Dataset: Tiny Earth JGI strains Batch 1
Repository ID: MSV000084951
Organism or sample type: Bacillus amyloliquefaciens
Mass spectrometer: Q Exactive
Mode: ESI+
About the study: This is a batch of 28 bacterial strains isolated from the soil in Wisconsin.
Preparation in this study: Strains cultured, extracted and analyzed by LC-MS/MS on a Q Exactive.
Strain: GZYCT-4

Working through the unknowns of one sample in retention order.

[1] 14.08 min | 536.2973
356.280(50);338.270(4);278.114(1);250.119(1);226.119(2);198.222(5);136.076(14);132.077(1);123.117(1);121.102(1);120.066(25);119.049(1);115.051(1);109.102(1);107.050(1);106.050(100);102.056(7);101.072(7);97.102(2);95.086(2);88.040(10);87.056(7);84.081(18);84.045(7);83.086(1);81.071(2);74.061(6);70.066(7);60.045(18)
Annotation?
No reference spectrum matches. Tentative formulas, best first: C27H42N3O8+ (score 0.08, explains 82%). Small ions: 136.076 C8H10NO+, 120.066 C4H10NO3+, 106.050 C3H8NO3+, 102.056 C4H8NO2+, 101.072 C4H9N2O+, 88.040 C3H6NO2+, 87.056 C3H7N2O+, 84.081 C5H10N+, 84.045 C4H6NO+. Often a marker: 84.081 (lysine or pipecolate immonium); isomers are possible.

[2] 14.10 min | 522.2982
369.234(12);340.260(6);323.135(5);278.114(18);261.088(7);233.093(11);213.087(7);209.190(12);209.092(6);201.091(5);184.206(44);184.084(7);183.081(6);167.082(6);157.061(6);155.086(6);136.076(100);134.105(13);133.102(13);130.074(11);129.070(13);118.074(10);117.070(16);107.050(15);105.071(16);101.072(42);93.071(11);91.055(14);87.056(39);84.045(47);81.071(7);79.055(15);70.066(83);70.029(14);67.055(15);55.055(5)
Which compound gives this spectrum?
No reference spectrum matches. No formula scored well. Small ions: 157.061 C6H9N2O3+, 155.086 C12H11+, 136.076 C8H10NO+, 133.102 C10H13+, 129.070 C10H9+, 117.070 C9H9+, 107.050 C7H7O+, 105.071 C8H9+, 101.072 C4H9N2O+, 93.071 C7H9+, 91.055 C7H7+, 87.056 C3H7N2O+, 84.045 C4H6NO+, 79.055 C6H7+, 70.029 C3H4NO+. Often a marker: 136.076 (tyrosine immonium), 84.045 (glutamate or glutamine fragment); isomers are possible.

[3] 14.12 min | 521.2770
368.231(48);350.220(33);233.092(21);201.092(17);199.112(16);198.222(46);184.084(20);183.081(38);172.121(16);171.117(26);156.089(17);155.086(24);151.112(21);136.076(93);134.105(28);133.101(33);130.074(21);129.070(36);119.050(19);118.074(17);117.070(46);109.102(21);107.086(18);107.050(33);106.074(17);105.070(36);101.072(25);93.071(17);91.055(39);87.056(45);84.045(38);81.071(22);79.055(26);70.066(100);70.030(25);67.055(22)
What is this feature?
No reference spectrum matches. No formula scored well. Small ions: 171.117 C13H15+, 155.086 C12H11+, 151.112 C10H15O+, 136.076 C8H10NO+, 133.101 C10H13+, 129.070 C10H9+, 117.070 C9H9+, 109.102 C8H13+, 107.086 C8H11+, 107.050 C7H7O+, 105.070 C8H9+, 101.072 C4H9N2O+, 93.071 C7H9+, 91.055 C7H7+, 87.056 C3H7N2O+, 84.045 C4H6NO+, 81.071 C6H9+, 79.055 C6H7+. Often a marker: 136.076 (tyrosine immonium), 91.055 (benzyl or tropylium), 84.045 (glutamate or glutamine fragment); isomers are possible.
